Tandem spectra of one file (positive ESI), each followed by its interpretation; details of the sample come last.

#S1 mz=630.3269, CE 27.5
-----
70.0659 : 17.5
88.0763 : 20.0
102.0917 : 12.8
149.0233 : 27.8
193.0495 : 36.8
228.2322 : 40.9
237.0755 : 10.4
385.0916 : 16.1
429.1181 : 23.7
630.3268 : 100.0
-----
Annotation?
Ranked ion formulas (unconfirmed): C34H48NO10+ 0.87. If C34H48NO10+: fragments: 429.1181 C22H21O9+, 385.0916 C20H17O8+, 237.0755 C12H13O5+, 228.2322 C14H30NO+, 193.0495 C10H9O4+, 149.0233 C8H5O3+, 102.0917 C5H12NO+, 88.0763 C4H10NO+, 70.0659 C4H8N+.

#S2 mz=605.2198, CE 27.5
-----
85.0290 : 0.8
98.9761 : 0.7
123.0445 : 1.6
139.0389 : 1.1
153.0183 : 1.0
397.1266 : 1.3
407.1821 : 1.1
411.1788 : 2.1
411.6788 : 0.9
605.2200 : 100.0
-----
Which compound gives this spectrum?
Likely Lyoniresinol 9'-glucoside, COc1cc(C2c3c(cc(OC)c(O)c3OC)CC(CO)C2COC2OC(CO)C(O)C(O)C2O)cc(OC)c1O or a close isomer (C28H38O13, [M+Na]+). Likely class: Lignan glycosides. Estimated probability 0.84.
Candidates for C28H38O13 [M+Na]+, with the chance of each: Lyoniresinol 9'-glucoside, COc1cc(C2c3c(cc(OC)c(O)c3OC)CC(CO)C2COC2OC(CO)C(O)C(O)C2O)cc(OC)c1O (0.84) | Lyoniresinol 9-glucoside, COc1cc(C2c3c(cc(OC)c(O)c3OC)CC(COC3OC(CO)C(O)C(O)C3O)C2CO)cc(OC)c1O (0.05) | something else (0.11)
Fragment ions: 85.0290 C4H5O2+ | 123.0445 C7H7O2+ | 139.0389 C7H7O3+ | 153.0183 C7H5O4+ | 397.1266 C20H22NaO7+ | 407.1821 C23H28NaO5+ | 411.1788 C22H28NaO6+ | 605.2200 C28H38NaO13+ precursor

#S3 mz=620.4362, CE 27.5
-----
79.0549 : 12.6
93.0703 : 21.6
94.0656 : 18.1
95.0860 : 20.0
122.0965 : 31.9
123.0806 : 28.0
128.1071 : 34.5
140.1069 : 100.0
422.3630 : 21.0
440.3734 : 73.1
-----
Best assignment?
Likely the lipid HexCer 26:1;O4 (C32H61NO10, [M+H]+). Estimated probability 0.79.
Fragment ions: 79.0549 C6H7+ | 93.0703 C7H9+ | 94.0656 C6H8N+ | 95.0860 C7H11+ | 122.0965 C8H12N+ | 123.0806 C8H11O+ | 128.1071 C7H14NO+ | 140.1069 C8H14NO+ | 422.3630 C26H48NO3+ | 440.3734 C26H50NO4+

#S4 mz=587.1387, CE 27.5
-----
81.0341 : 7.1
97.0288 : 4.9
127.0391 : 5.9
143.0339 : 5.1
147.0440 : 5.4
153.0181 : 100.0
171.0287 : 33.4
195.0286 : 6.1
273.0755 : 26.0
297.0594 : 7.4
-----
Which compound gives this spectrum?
Tentatively Prunin 6''-O-gallate, O=C(OCC1OC(Oc2cc(O)c3c(c2)OC(c2ccc(O)cc2)CC3=O)C(O)C(O)C1O)c1cc(O)c(O)c(O)c1 or a related isomer (C28H26O14, [M+H]+). Likely class: Flavonoids. Estimated probability 0.52.
Candidates for C28H26O14 [M+H]+, with the chance of each: Prunin 6''-O-gallate, O=C(OCC1OC(Oc2cc(O)c3c(c2)OC(c2ccc(O)cc2)CC3=O)C(O)C(O)C1O)c1cc(O)c(O)c(O)c1 (0.35) | O=C(OC1C(O)C(CO)OC(Oc2cc(O)c3c(c2)OC(c2ccc(O)cc2)CC3=O)C1O)c1cc(O)c(O)c(O)c1 (0.03) | something else (0.62)
Fragment ions: 81.0341 C5H5O+ | 97.0288 C5H5O2+ | 127.0391 C6H7O3+ | 143.0339 C6H7O4+ | 147.0440 C9H7O2+ | 153.0181 C7H5O4+ | 171.0287 C7H7O5+ | 195.0286 C9H7O5+ | 273.0755 C15H13O5+

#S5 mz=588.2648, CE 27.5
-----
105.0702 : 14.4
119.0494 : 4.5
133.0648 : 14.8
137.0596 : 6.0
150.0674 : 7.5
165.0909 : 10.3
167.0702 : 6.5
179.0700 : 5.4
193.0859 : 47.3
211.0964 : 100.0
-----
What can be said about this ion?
Tentatively COc1cc(C(O)C(CO)Oc2c(OC)cc(CCCO)cc2OC)ccc1OC1OC(CO)C(O)C(O)C1O or a related isomer (C27H38O13, [M+NH4]+). Likely class: Lignan glycosides. Estimated probability 0.52.
Fragment ions: 105.0702 C8H9+ | 119.0494 C8H7O+ | 133.0648 C9H9O+ | 137.0596 C8H9O2+ | 165.0909 C10H13O2+ | 167.0702 C9H11O3+ | 179.0700 C10H11O3+ | 193.0859 C11H13O3+ | 211.0964 C11H15O4+

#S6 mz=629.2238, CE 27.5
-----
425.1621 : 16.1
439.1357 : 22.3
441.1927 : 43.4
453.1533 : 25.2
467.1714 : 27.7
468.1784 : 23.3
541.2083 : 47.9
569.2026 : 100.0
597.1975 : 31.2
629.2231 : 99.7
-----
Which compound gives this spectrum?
Best ion formula, uncertain: C33H33N4O9+. Estimated probability 0.59.
Fragment ions: 425.1621 C25H21N4O3+ | 467.1714 C27H23N4O4+ | 541.2083 C30H29N4O6+ | 569.2026 C31H29N4O7+ | 597.1975 C32H29N4O8+ | 629.2231 C33H33N4O9+ precursor

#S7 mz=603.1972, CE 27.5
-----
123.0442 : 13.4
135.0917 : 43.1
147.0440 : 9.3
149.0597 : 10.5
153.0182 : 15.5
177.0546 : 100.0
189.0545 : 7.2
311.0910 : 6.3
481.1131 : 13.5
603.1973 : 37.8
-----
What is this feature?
Small ions: 135.0917 C8H11N2+, 123.0442 C7H7O2+. Ranked ion formulas (unconfirmed): C32H31N2O10+ 0.27.

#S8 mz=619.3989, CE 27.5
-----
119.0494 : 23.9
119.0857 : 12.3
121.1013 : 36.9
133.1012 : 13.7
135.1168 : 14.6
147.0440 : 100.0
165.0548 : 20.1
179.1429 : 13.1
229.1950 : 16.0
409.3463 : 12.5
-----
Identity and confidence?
Tentatively 3-O-cis-Coumaroylmaslinic acid, CC1(C)CCC2(C(=O)O)CCC3(C)C(=CCC4C5(C)CC(O)C(OC(=O)C=Cc6ccc(O)cc6)C(C)(C)C5CCC43C)C2C1 or a related isomer (C39H54O6, [M+H]+). Likely class: Prenol lipids. Estimated probability 0.51.
Candidates for C39H54O6 [M+H]+, with the chance of each: 3-O-cis-Coumaroylmaslinic acid, CC1(C)CCC2(C(=O)O)CCC3(C)C(=CCC4C5(C)CC(O)C(OC(=O)C=Cc6ccc(O)cc6)C(C)(C)C5CCC43C)C2C1 (0.12) | CC1CCC2(C(=O)O)CCC3(C)C(=CCC4C5(C)CC(O)C(OC(=O)C=Cc6ccc(O)cc6)C(C)(C)C5CCC43C)C2C1C (0.07) | coumaroylhederagenin, CC1(C)CCC2(C(=O)O)CCC3(C)C(=CCC4C5(C)CCC(O)C(C)(COC(=O)C=Cc6ccc(O)cc6)C5CCC43C)C2C1 (0.03) | something else (0.78)
Fragment ions: 119.0494 C8H7O+ | 119.0857 C9H11+ | 121.1013 C9H13+ | 133.1012 C10H13+ | 135.1168 C10H15+ | 147.0440 C9H7O2+ | 165.0548 C9H9O3+ | 179.1429 C12H19O+ | 229.1950 C17H25+ | 409.3463 C29H45O+

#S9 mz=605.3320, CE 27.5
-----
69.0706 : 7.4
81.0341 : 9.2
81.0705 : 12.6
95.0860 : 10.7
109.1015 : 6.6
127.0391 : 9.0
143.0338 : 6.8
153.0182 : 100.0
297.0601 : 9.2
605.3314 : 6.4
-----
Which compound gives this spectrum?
Ranked ion formulas (unconfirmed): C33H49O10+ 0.67. If right, neutral C33H48O10, [M+H]+. If C33H49O10+: fragments: 297.0601 C13H13O8+, 153.0182 C7H5O4+, 143.0338 C6H7O4+, 127.0391 C6H7O3+, 109.1015 C8H13+, 95.0860 C7H11+, 81.0705 C6H9+, 81.0341 C5H5O+, 69.0706 C5H9+.

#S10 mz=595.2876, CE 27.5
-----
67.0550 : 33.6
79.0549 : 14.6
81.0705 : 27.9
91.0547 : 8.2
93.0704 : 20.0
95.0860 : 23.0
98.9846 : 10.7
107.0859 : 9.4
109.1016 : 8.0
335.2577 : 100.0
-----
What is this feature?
Likely the lipid LPI 18:3 (C27H47O12P, [M+H]+). Estimated probability 0.71.
Fragment ions: 67.0550 C5H7+ | 79.0549 C6H7+ | 81.0705 C6H9+ | 91.0547 C7H7+ | 93.0704 C7H9+ | 95.0860 C7H11+ | 98.9846 H4O4P+ | 107.0859 C8H11+ | 109.1016 C8H13+ | 335.2577 C21H35O3+

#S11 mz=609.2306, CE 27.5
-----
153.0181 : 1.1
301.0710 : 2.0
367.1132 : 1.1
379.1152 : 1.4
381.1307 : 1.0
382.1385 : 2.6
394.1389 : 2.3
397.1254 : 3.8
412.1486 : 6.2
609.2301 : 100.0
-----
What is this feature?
Tentatively COc1cc(C(O)C(CO)Oc2c(OC)cc(C3Oc4c(OC)cc(CCCO)cc4C3CO)cc2OC)ccc1O (C31H38O11, [M+Na]+). Likely class: 2-arylbenzofuran flavonoids. Estimated probability 0.55.
Candidates for C31H38O11 [M+Na]+, with the chance of each: COc1cc(C(O)C(CO)Oc2c(OC)cc(C3Oc4c(OC)cc(CCCO)cc4C3CO)cc2OC)ccc1O (0.55) | COc1cc(CC2COC(c3cc(OC)c(OC(CO)C(O)c4ccc(O)c(OC)c4)c(OC)c3)C2CO)ccc1O (0.09) | COc1ccc(C(O)C(CO)Oc2c(OC)cc(C3Oc4c(OC)cc(CCCO)cc4C3CO)cc2OC)cc1O (0.06) | COc1cc(C(O)C(CO)Oc2c(OC)cc(C3OC(CO)c4cc(CCCO)cc(OC)c43)cc2OC)ccc1O (0.05) | something else (0.25)
Fragment ions: 153.0181 C7H5O4+ | 301.0710 C16H13O6+ | 379.1152 C20H20NaO6+ | 381.1307 C20H22NaO6+ | 382.1385 C20H23NaO6+• | 394.1389 C21H23NaO6+• | 397.1254 C20H22NaO7+ | 412.1486 C21H25NaO7+• | 609.2301 C31H38NaO11+ precursor

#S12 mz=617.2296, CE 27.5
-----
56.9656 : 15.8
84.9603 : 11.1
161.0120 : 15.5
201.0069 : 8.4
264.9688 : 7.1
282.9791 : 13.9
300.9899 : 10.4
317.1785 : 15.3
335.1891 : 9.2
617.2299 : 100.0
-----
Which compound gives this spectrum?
No confident match or formula.

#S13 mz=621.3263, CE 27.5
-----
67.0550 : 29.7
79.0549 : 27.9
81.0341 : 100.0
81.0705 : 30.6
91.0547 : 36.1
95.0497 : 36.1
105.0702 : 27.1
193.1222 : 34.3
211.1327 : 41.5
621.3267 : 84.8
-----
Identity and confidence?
Best ion formula, uncertain: C33H49O11+. Estimated probability 0.77.
Fragment ions: 67.0550 C5H7+ | 79.0549 C6H7+ | 81.0341 C5H5O+ | 81.0705 C6H9+ | 91.0547 C7H7+ | 95.0497 C6H7O+ | 105.0702 C8H9+ | 193.1222 C12H17O2+ | 211.1327 C12H19O3+ | 621.3267 C33H49O11+ precursor

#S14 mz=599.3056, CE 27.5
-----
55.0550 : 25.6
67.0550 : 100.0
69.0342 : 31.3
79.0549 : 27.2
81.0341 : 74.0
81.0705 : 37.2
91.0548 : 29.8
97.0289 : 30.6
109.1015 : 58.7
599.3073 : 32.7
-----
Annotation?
Small ions: 109.1015 C8H13+, 97.0289 C5H5O2+, 91.0548 C7H7+, 81.0705 C6H9+, 81.0341 C5H5O+. Commonly read as 91.0548 (benzyl or tropylium), though other structures fit.

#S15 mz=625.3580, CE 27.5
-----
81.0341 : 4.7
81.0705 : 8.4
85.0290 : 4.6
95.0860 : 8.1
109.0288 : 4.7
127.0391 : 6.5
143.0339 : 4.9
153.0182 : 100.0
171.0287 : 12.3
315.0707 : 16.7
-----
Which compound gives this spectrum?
Best ion formula, uncertain: C33H53O11+. Estimated probability 0.73.
Fragment ions: 81.0341 C5H5O+ | 81.0705 C6H9+ | 85.0290 C4H5O2+ | 95.0860 C7H11+ | 109.0288 C6H5O2+ | 127.0391 C6H7O3+ | 143.0339 C6H7O4+ | 153.0182 C7H5O4+ | 171.0287 C7H7O5+ | 315.0707 C13H15O9+

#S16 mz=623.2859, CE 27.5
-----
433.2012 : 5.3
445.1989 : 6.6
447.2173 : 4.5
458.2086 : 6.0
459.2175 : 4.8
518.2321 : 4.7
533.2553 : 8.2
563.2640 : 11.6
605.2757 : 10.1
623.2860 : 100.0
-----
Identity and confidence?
Likely formula C36H38N4O6 ([M+H]+, ion C36H39N4O6+). Likely class: Tetrapyrroles and derivatives. Estimated probability 0.85.
Fragment ions: 445.1989 C26H27N3O4+• | 458.2086 C27H28N3O4+ | 518.2321 C34H32NO4+ | 533.2553 C33H33N4O3+ | 563.2640 C34H35N4O4+ | 605.2757 C36H37N4O5+ | 623.2860 C36H39N4O6+ precursor

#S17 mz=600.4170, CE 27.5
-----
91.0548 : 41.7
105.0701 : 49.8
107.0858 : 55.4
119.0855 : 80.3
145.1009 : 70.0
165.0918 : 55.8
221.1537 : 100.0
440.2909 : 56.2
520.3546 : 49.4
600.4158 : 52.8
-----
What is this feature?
Small ions: 145.1009 C11H13+, 119.0855 C9H11+, 107.0858 C8H11+, 105.0701 C8H9+, 91.0548 C7H7+. Commonly read as 91.0548 (benzyl or tropylium), though other structures fit.

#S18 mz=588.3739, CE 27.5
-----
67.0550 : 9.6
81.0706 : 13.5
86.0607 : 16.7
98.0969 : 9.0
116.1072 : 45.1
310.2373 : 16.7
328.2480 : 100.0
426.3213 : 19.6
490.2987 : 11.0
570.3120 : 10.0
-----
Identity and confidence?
Neutral losses: C6H10O5 to 426.3213. Ranked ion formulas (unconfirmed): C30H54NO10+ 0.72. If C30H54NO10+: main product ions: 426.3213 C24H44NO5+, 328.2480 C18H34NO4+, 310.2373 C18H32NO3+, 116.1072 C6H14NO+, 98.0969 C6H12N+, 86.0607 C4H8NO+, 81.0706 C6H9+, 67.0550 C5H7+.

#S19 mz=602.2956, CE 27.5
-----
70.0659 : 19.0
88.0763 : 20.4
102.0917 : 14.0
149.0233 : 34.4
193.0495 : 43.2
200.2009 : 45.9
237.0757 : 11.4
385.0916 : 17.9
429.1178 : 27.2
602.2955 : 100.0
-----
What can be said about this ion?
Ranked ion formulas (unconfirmed): C32H44NO10+ 0.88. If C32H44NO10+: fragments: 429.1178 C22H21O9+, 385.0916 C20H17O8+, 237.0757 C12H13O5+, 200.2009 C12H26NO+, 193.0495 C10H9O4+, 149.0233 C8H5O3+, 102.0917 C5H12NO+, 88.0763 C4H10NO+, 70.0659 C4H8N+.

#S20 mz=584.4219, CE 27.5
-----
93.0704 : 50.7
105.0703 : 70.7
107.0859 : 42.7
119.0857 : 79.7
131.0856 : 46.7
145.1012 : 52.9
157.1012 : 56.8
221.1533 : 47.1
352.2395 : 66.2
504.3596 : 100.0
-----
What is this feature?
Small ions: 157.1012 C12H13+, 145.1012 C11H13+, 131.0856 C10H11+, 119.0857 C9H11+, 107.0859 C8H11+, 105.0703 C8H9+, 93.0704 C7H9+. Ranked ion formulas (unconfirmed): C36H59NO3P+ 0.09.

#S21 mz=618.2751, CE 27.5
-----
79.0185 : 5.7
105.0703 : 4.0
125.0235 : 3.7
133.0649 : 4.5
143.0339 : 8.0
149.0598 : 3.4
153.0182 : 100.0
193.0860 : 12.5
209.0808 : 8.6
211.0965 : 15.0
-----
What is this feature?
Best ion formula, uncertain: C28H44NO14+. Estimated probability 0.67.
Fragment ions: 79.0185 C5H3O+ | 105.0703 C8H9+ | 133.0649 C9H9O+ | 143.0339 C6H7O4+ | 153.0182 C7H5O4+ | 193.0860 C11H13O3+ | 209.0808 C11H13O4+ | 211.0965 C11H15O4+

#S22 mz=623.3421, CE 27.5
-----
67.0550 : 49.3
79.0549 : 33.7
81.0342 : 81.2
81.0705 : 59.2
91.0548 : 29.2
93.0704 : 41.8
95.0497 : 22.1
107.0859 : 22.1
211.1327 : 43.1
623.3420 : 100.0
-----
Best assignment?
Best ion formula, uncertain: C33H51O11+. Estimated probability 0.56.
Fragment ions: 67.0550 C5H7+ | 79.0549 C6H7+ | 81.0342 C5H5O+ | 81.0705 C6H9+ | 91.0548 C7H7+ | 93.0704 C7H9+ | 95.0497 C6H7O+ | 107.0859 C8H11+ | 211.1327 C12H19O3+ | 623.3420 C33H51O11+ precursor

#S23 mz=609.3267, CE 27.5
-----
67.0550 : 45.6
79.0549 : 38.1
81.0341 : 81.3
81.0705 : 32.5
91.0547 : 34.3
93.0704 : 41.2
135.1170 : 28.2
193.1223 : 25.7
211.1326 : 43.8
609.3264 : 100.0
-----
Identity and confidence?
Best ion formula, uncertain: C32H49O11+. Estimated probability 0.81.
Fragment ions: 67.0550 C5H7+ | 79.0549 C6H7+ | 81.0341 C5H5O+ | 81.0705 C6H9+ | 91.0547 C7H7+ | 93.0704 C7H9+ | 135.1170 C10H15+ | 193.1223 C12H17O2+ | 211.1326 C12H19O3+ | 609.3264 C32H49O11+ precursor

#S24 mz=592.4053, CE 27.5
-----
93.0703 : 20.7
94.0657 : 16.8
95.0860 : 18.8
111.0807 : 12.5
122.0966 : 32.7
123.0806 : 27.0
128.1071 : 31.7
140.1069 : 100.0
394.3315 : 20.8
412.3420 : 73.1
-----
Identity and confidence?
Likely the lipid HexCer 24:1;O4 (C30H57NO10, [M+H]+). Estimated probability 0.75.
Fragment ions: 93.0703 C7H9+ | 94.0657 C6H8N+ | 95.0860 C7H11+ | 111.0807 C7H11O+ | 122.0966 C8H12N+ | 123.0806 C8H11O+ | 128.1071 C7H14NO+ | 140.1069 C8H14NO+ | 394.3315 C24H44NO3+ | 412.3420 C24H46NO4+

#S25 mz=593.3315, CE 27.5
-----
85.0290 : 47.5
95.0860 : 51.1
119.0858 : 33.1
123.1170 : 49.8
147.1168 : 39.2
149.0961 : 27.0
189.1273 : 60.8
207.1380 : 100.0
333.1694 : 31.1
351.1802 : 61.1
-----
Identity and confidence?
Best ion formula, uncertain: C32H49O10+. Estimated probability 0.81.
Fragment ions: 85.0290 C4H5O2+ | 95.0860 C7H11+ | 119.0858 C9H11+ | 123.1170 C9H15+ | 147.1168 C11H15+ | 149.0961 C10H13O+ | 189.1273 C13H17O+ | 207.1380 C13H19O2+ | 333.1694 C19H25O5+ | 351.1802 C19H27O6+

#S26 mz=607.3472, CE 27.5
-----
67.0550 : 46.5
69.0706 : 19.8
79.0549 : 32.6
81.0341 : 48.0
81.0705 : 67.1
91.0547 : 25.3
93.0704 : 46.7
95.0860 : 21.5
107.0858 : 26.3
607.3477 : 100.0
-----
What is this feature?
Best ion formula, uncertain: C33H51O10+. Estimated probability 0.78.
Fragment ions: 67.0550 C5H7+ | 69.0706 C5H9+ | 79.0549 C6H7+ | 81.0341 C5H5O+ | 81.0705 C6H9+ | 91.0547 C7H7+ | 93.0704 C7H9+ | 95.0860 C7H11+ | 107.0858 C8H11+ | 607.3477 C33H51O10+ precursor

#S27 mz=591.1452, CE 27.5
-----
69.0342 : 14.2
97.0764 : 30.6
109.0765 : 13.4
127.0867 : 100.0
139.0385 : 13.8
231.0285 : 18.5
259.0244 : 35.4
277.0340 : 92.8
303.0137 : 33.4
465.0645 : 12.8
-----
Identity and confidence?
Ranked ion formulas (unconfirmed): C26H27N2O14+ 0.69. If C26H27N2O14+: main product ions: 277.0340 C13H9O7+, 259.0244 C13H7O6+, 231.0285 C12H7O5+, 139.0385 C7H7O3+, 127.0867 C6H11N2O+, 109.0765 C6H9N2+, 97.0764 C5H9N2+, 69.0342 C4H5O+.

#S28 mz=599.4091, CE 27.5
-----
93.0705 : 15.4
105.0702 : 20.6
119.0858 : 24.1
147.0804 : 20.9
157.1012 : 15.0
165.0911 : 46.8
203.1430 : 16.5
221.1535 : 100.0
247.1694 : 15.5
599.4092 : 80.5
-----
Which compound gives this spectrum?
Best ion formula, uncertain: C40H55O4+. Estimated probability 0.81.
Fragment ions: 93.0705 C7H9+ | 105.0702 C8H9+ | 119.0858 C9H11+ | 147.0804 C10H11O+ | 157.1012 C12H13+ | 165.0911 C10H13O2+ | 203.1430 C14H19O+ | 221.1535 C14H21O2+ | 247.1694 C16H23O2+ | 599.4092 C40H55O4+ precursor

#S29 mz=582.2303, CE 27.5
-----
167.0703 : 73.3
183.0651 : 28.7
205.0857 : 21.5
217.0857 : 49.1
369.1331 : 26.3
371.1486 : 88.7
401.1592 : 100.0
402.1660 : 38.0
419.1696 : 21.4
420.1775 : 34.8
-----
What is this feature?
Neutral losses: C6H10O5 to 420.1775, C6H12O6 to 402.1660. Ranked ion formulas (unconfirmed): C29H37NNaO10+ 0.10.

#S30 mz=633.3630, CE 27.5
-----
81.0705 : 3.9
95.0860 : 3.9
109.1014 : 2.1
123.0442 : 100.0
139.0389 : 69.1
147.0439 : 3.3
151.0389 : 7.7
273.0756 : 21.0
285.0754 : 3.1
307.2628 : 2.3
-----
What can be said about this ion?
Best ion formula, uncertain: C35H53O10+. Estimated probability 0.80.
Fragment ions: 123.0442 C7H7O2+ | 139.0389 C7H7O3+ | 151.0389 C8H7O3+ | 273.0756 C15H13O5+

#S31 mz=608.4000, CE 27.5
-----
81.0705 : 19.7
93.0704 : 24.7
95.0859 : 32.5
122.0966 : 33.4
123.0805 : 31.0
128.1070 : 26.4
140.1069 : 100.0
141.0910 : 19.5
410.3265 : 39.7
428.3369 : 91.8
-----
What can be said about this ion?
Neutral losses: C6H12O6 to 428.3369. Ranked ion formulas (unconfirmed): C30H58NO11+ 0.61. If C30H58NO11+: fragment formulas: 428.3369 C24H46NO5+, 410.3265 C24H44NO4+, 141.0910 C8H13O2+, 123.0805 C8H11O+, 95.0859 C7H11+, 93.0704 C7H9+, 81.0705 C6H9+.

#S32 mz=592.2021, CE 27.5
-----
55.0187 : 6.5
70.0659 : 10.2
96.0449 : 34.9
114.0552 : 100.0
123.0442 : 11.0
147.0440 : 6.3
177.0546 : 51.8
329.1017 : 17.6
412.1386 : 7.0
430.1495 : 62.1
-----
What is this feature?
Best ion formula, uncertain: C28H34NO13+. Estimated probability 0.75.
Fragment ions: 55.0187 C3H3O+ | 70.0659 C4H8N+ | 96.0449 C5H6NO+ | 114.0552 C5H8NO2+ | 123.0442 C7H7O2+ | 147.0440 C9H7O2+ | 177.0546 C10H9O3+ | 329.1017 C18H17O6+ | 412.1386 C22H22NO7+ | 430.1495 C22H24NO8+

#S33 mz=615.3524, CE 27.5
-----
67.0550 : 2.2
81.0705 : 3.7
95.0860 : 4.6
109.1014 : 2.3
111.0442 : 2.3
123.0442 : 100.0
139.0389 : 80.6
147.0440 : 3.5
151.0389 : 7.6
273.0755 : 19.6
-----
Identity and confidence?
Best ion formula, uncertain: C35H51O9+. Estimated probability 0.55.
Fragment ions: 95.0860 C7H11+ | 123.0442 C7H7O2+ | 139.0389 C7H7O3+ | 151.0389 C8H7O3+ | 273.0755 C15H13O5+

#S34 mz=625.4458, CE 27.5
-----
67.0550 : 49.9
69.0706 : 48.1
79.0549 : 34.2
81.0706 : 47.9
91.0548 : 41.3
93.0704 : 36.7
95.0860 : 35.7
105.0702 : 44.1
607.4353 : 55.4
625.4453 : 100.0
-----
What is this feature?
Best ion formula, uncertain: C39H61O6+. Estimated probability 0.81.
Fragment ions: 67.0550 C5H7+ | 69.0706 C5H9+ | 79.0549 C6H7+ | 81.0706 C6H9+ | 91.0548 C7H7+ | 93.0704 C7H9+ | 95.0860 C7H11+ | 105.0702 C8H9+ | 607.4353 C39H59O5+ | 625.4453 C39H61O6+ precursor

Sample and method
Species named by the depositors: Vernicia fordii
MS platform: Q Exactive
Study: Reference metabolome of Vernicia fordii, several tissues, redundant spectra removed
